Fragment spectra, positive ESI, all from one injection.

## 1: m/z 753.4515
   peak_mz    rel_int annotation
  303.1176       0.03
  337.2340       0.13 C18H34NaO4+
  338.2389       0.03
  339.2491       0.31 C18H36NaO4+
  340.2548       0.05
  341.2551       0.02
  343.2214       0.04 C20H32NaO3+
  437.1917       1.00 C24H30NaO6+
  438.1968       0.27
  439.2018       0.07
Annotation?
Best ion formula, uncertain: C42H66NaO10+. (p = 0.62). Retention 5.6 min.

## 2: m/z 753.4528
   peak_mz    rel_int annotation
  337.2340       0.40 C18H34NaO4+
  337.2805       0.02
  338.2371       0.08
  339.2487       0.28 C18H36NaO4+
  340.2528       0.04
  437.1923       1.00 C24H30NaO6+
  437.2527       0.03
  437.2985       0.02
  438.1950       0.24
  439.2029       0.06
What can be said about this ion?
Best ion formula, uncertain: C42H66NaO10+. (p = 0.62). Retention 5.7 min.

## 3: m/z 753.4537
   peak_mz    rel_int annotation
  303.1191       0.03
  337.2350       0.05
  339.2496       0.31 C18H36NaO4+
  340.2535       0.07
  437.1927       1.00 C24H30NaO6+
  438.1951       0.24
  439.2007       0.05
Best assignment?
Best ion formula, uncertain: C42H66NaO10+. (p = 0.62). Retention 5.8 min.

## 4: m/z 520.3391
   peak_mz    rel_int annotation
  124.9983       0.07 C2H6O4P+
  139.0525       0.08 C4H12O3P+
  161.1340       0.06
  184.0726       1.00 C5H15NO4P+
  185.0741       0.08
  186.0742       0.06
  373.2280       0.06
  437.1908       0.09
  517.3403       0.07
  518.3448       0.10
Best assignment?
Tentatively the lipid LPC 18:2 (C26H50NO7P, [M+H]+). (p = 0.65). Retention 5.8 min.

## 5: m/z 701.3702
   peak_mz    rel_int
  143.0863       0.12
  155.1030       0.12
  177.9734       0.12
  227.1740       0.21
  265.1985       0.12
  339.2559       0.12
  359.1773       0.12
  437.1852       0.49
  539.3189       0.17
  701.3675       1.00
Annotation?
Neutral losses: C6H10O5 to 539.3189. Small ions: 143.0863 C11H11+. Formula: undetermined. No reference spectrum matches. Retention 5.9 min.

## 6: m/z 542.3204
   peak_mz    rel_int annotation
  104.1068       0.25 C5H14NO+
  146.9819       0.24 C2H5NaO4P+
  184.0715       0.07
  337.2716       0.16
  371.1823       0.10
  467.3309       0.07
  483.2475       1.00 C23H41NaO7P+ loss of C3H9N
  484.2512       0.25
  540.3653       0.15
  542.3242       0.18 C26H50NNaO7P+ precursor
What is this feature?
Likely the lipid LPC 18:2 (C26H50NO7P, [M+Na]+). This ion alone may not settle the call. (p = 0.83). Retention 6.0 min.

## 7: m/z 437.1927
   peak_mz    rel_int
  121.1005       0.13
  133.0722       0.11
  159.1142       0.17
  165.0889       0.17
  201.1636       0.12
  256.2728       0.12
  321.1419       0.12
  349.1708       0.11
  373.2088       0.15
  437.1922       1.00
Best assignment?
The ion is C24H30NaO6+. This ion alone may not settle the call. Retention 6.1 min.

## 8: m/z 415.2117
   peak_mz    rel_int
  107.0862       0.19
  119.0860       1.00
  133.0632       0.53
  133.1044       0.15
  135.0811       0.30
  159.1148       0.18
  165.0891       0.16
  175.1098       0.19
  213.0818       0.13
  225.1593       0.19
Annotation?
The ion is C24H31O6+. This scan alone may not settle the call. Some main peaks are unassigned, so the spectrum may be mixed. Retention 6.2 min.

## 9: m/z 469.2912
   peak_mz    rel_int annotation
   98.9841       0.32   H4O4P+
  147.1194       0.05
  155.0100       1.00 C3H8O5P+
  156.0138       0.07
  163.1469       0.07  C12H19+
  173.0199       0.10 C3H10O6P+
  229.0450       0.07 C6H14O7P+
  235.1702       0.08 C15H23O2+
  317.2096       0.13 C20H29O3+ loss of C2H17O5P
  453.3313       0.05
Which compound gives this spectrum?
Tentatively the lipid LPG O-16:1 (C22H45O8P, [M+H]+). (p = 0.61). Retention 7.0 min.

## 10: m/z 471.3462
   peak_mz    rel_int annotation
   98.9838       0.20
  135.1156       0.15  C10H15+
  149.0964       0.09 C10H13O+
  155.0094       0.54
  175.1485       0.10  C13H19+
  189.1617       0.17
  235.1688       0.15 C15H23O2+
  317.2128       0.20 C20H29O3+ loss of C10H18O
  407.3303       0.09 C29H43O+ loss of CH2O2 + H2O
  471.3452       1.00 C30H47O4+ precursor
Annotation?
Tentatively enoxolone, CC1(C(=O)O)CCC2(C)CCC3(C)C(=CC(=O)C4C5(C)CCC(O)C(C)(C)C5CCC43C)C2C1 (C30H46O4, [M+H]+). Class: Prenol lipids. (p = 0.62). Retention 7.1 min.
Chance of each structure for C30H46O4 [M+H]+: enoxolone, CC1(C(=O)O)CCC2(C)CCC3(C)C(=CC(=O)C4C5(C)CCC(O)C(C)(C)C5CCC43C)C2C1: 62%; Obtusilin, CC1CCC2(C(=O)O)CCC3(C)C(=CC(=O)C4C5(C)CCC(O)C(C)(C)C5CCC43C)C2C1C: 7%; CC1(OC=O)CCC2(C)CCC3(C)C(=CC(=O)C4C5(C)CCC(O)C(C)(C)C5CCC43C)C2C1: 5%; CC1(C)CCC2(C(=O)O)CCC3(C)C(=CC(=O)C4C5(C)CCC(O)C(C)(C)C5CCC43C)C2C1: 5%; none of these: 21%

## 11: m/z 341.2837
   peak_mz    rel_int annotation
  105.0686       0.34    C8H9+
  107.0846       0.36   C8H11+
  133.1010       0.39  C10H13+
  159.1181       0.47
  199.1447       0.34
  213.1626       0.78 C16H21+ loss of C8H16O
  215.1790       0.36 C16H23+ loss of C8H14O
  227.1783       0.30 C17H23+ loss of C7H14O
  323.2740       1.00 C24H35+ loss of H2O
  341.2824       0.34 C24H37O+ precursor
Identity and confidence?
Ion C24H37O+, likely [M+H-2H2O]+ of C24H40O3; structure open. Class: Steroids and steroid derivatives. (p = 0.81). Retention 7.2 min.
Chance of each structure for C24H40O3 [M+H-2H2O]+: CC(CCCO)C1CCC2=C3CCC4CC(O)CCC4(C)C3CC(O)C21C: 30%; CC(CCC=O)C1CCC2C3C(O)CC4CCCCC4(C)C3CC(O)C12C: 16%; C=CCC(C)C1CCC2C3C(O)CC4CC(O)CCC4(C)C3CC(O)C12C (in silico): 8%; none of these: 46%

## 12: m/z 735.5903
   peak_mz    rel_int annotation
  135.1171       0.26  C10H15+
  149.1330       0.30  C11H17+
  177.1630       0.22  C13H21+
  245.2265       0.20  C18H29+
  263.2001       0.22 C17H27O2+
  323.2736       0.25  C24H35+
  341.2811       0.28 C24H37O+
  342.2871       0.20
  359.2949       1.00 C24H39O2+
  360.2980       0.36
What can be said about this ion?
Best ion formula, uncertain: C48H79O5+. (p = 0.80). Retention 7.3 min.

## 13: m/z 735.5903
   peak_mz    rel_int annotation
  135.1175       0.30  C10H15+
  163.1481       0.57  C12H19+
  177.1632       0.39  C13H21+
  195.1366       0.35 C12H19O2+
  221.1406       0.30
  323.2744       0.38  C24H35+
  341.2824       0.56 C24H37O+
  359.2923       1.00 C24H39O2+
  360.2969       0.69
  375.2484       0.55
What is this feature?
Best ion formula, uncertain: C48H79O5+. (p = 0.80). Retention 7.3 min.

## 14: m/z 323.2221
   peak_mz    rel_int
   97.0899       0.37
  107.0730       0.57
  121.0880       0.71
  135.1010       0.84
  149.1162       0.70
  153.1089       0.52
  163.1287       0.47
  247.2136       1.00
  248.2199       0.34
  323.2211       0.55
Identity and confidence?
Small ions: 149.1162 C7H17O3+, 135.1010 C6H15O3+. Formula: undetermined. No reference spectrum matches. Retention 7.6 min.

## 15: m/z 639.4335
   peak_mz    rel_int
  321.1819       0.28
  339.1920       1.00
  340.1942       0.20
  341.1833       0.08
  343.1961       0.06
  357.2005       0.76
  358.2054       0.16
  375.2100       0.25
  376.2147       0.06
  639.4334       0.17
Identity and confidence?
Formula candidates: C31H64N2O9P+ (94% of fragment height). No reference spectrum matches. Retention 7.8 min.

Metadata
Organism or sample type: Homo sapiens
Acquired on: maXis
Preparation in this study: C18 reversed-phase LC-MS/MS, positive polarity, maXis instrument.
Clinical group: inflammatory bowel disease
Material: stool
Method: C18 LC-MS/MS, positive mode, maXis
Dataset: IBD Biobank Stool Samples - C18-LC-MS/MS Positive Polarity
